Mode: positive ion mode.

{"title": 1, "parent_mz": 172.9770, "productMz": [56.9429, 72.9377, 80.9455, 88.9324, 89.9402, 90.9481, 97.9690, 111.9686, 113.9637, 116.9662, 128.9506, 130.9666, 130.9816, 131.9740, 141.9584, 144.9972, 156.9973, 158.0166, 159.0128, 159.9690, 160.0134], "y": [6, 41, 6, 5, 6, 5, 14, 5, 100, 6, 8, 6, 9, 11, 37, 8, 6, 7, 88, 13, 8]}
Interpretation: Likely inorganic or metal-containing ion. Eluted at 8.0 min.

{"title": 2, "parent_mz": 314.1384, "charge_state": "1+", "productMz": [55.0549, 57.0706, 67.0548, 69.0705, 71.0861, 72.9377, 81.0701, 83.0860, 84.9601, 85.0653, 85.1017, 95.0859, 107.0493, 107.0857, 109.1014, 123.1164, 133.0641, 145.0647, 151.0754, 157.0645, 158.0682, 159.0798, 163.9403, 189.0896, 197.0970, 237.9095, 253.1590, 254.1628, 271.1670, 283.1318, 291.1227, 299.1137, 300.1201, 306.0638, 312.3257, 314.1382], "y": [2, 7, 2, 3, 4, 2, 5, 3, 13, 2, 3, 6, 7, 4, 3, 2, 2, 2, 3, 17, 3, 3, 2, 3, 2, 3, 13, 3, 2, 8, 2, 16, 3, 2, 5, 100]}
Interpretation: Ion formula probably C18H20NO4+. Eluted at 8.0 min.

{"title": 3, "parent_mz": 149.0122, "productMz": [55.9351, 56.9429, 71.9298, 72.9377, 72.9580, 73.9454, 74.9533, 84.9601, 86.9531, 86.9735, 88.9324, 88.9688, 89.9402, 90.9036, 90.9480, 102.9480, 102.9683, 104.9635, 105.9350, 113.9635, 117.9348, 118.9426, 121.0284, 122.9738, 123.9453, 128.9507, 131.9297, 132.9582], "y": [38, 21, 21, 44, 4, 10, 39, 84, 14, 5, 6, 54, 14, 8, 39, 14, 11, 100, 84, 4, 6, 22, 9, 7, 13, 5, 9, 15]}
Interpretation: Likely inorganic or metal-containing ion. Eluted at 8.0 min.

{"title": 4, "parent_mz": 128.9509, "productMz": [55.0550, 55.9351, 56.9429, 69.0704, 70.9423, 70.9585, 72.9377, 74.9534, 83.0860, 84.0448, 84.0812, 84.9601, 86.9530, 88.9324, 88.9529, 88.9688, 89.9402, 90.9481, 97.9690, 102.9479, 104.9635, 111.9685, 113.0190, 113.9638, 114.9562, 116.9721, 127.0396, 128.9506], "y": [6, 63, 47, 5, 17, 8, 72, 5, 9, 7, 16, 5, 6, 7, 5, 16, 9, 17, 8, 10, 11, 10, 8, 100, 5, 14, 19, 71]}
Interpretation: Likely inorganic or metal-containing ion. Eluted at 8.0 min.

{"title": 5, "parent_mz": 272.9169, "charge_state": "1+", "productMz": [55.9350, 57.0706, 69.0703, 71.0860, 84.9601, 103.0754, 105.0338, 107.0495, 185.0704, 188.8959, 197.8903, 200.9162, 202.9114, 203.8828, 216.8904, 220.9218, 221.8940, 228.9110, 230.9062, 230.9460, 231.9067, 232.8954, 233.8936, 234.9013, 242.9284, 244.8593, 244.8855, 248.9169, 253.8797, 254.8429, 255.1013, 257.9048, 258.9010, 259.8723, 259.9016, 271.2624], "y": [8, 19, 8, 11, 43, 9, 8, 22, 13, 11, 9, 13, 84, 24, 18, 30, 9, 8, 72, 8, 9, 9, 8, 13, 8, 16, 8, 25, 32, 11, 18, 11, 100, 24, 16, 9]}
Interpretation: Likely inorganic or metal-containing ion. Eluted at 8.0 min.

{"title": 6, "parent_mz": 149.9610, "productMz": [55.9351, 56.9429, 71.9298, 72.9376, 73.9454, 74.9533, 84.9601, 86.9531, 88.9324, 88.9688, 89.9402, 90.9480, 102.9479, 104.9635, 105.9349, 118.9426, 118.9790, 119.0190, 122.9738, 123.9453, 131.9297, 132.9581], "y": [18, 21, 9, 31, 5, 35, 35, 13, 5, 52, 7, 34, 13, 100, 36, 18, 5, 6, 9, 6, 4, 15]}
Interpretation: Likely inorganic or metal-containing ion. Eluted at 8.0 min.

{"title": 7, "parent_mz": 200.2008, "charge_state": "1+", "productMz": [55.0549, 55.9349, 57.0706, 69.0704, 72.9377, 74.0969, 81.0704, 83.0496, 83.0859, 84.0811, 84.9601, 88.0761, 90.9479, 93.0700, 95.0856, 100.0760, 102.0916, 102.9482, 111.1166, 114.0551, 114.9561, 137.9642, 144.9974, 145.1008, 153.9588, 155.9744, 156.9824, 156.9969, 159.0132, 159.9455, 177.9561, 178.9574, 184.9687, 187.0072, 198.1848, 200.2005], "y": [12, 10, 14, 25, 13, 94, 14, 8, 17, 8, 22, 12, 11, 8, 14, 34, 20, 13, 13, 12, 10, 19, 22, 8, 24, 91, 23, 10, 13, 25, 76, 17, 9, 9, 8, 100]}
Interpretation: The ion is C12H26NO+. Eluted at 8.0 min.

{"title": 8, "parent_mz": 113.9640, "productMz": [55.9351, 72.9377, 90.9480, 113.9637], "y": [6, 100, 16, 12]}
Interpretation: Probably not a sample metabolite as such: iron adduct ion, FeC2H4NO+. Eluted at 8.0 min.

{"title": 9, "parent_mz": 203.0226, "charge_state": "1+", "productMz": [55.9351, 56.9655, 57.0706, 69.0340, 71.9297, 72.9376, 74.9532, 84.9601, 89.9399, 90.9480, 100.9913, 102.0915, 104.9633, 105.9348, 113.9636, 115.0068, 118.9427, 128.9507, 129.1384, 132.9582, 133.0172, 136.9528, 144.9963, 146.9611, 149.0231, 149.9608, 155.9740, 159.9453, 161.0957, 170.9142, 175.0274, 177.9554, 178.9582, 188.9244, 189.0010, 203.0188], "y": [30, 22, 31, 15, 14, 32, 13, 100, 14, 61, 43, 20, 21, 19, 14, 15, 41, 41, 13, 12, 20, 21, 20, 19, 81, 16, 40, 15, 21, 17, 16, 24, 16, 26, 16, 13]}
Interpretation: Likely inorganic or metal-containing ion. Eluted at 8.0 min.

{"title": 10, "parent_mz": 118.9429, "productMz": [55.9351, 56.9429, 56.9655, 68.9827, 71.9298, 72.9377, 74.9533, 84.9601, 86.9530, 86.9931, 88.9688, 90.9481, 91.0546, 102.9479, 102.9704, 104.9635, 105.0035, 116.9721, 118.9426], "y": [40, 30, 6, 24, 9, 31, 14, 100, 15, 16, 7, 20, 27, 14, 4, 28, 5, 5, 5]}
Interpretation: Likely inorganic or metal-containing ion. Eluted at 8.0 min.

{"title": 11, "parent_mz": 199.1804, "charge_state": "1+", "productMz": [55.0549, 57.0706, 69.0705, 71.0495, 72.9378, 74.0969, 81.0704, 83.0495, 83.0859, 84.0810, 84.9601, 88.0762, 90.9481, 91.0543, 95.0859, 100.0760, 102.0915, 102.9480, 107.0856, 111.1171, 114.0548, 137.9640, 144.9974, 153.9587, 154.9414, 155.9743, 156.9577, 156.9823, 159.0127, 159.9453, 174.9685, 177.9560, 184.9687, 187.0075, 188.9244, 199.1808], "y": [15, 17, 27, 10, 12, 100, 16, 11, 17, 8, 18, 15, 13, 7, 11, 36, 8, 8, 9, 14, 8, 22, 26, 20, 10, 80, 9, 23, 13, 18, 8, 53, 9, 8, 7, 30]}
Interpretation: Ion formula probably C11H23N2O+. Eluted at 8.0 min.

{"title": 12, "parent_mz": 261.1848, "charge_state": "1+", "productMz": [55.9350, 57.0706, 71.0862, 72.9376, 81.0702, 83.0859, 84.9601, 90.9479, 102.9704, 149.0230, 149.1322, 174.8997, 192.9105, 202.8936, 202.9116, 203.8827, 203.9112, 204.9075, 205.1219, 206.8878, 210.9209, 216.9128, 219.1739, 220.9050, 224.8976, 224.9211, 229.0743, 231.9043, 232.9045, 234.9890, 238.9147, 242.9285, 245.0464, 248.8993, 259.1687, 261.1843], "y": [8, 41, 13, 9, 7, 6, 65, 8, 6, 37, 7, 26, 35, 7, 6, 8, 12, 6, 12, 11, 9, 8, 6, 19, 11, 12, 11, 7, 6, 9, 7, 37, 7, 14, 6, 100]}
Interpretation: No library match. Formula: undetermined. Losses from the precursor: C4H8 to 205.1219. By mass alone: 149.1322 C11H17+, 83.0859 C6H11+, 81.0702 C6H9+. Eluted at 8.0 min.

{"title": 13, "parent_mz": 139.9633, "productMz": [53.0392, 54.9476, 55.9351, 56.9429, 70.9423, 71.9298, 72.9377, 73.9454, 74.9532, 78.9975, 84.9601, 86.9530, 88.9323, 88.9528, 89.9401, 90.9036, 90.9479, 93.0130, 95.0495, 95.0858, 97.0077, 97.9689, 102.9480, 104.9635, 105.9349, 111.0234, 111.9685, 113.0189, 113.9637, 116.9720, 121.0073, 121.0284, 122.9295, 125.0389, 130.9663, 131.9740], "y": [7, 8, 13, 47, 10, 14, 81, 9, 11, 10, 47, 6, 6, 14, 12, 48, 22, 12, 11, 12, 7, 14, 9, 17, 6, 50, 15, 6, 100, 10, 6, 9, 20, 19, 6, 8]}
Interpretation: Likely inorganic or metal-containing ion. Eluted at 8.0 min.

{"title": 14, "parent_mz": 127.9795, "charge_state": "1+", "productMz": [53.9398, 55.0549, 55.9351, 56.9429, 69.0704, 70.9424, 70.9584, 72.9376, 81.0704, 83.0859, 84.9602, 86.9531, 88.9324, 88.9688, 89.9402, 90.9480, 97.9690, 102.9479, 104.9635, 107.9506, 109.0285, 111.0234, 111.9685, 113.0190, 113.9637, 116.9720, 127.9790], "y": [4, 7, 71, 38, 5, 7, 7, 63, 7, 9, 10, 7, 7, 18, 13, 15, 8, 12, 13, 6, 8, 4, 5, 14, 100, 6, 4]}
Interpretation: Probably not a sample metabolite as such: iron adduct ion, FeC3H6NO+. Eluted at 8.0 min.

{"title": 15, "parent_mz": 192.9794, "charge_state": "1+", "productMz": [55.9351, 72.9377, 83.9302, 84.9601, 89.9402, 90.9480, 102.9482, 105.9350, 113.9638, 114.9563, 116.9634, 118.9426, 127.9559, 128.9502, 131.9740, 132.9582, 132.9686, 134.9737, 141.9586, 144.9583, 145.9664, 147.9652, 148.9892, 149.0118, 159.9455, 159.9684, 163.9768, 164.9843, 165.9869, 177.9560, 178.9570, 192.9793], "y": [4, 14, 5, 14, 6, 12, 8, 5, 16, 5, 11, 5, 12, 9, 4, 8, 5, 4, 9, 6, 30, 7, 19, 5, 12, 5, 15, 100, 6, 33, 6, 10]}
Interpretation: Likely inorganic or metal-containing ion. Eluted at 8.0 min.

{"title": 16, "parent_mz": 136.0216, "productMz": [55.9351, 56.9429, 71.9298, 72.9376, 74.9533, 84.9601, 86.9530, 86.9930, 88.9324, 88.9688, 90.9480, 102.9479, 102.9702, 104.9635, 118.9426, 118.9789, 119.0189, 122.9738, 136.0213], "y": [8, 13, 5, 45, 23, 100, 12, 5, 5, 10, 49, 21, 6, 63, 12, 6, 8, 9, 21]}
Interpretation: Likely inorganic or metal-containing ion. Eluted at 8.0 min.

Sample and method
Species: Nelumbo nucifera
Acquired on: Q Exactive
Study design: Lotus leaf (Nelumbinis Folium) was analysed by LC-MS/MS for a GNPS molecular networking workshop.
Material: leaf
Method: Q Exactive
Dataset: Workshop molecular network
MassIVE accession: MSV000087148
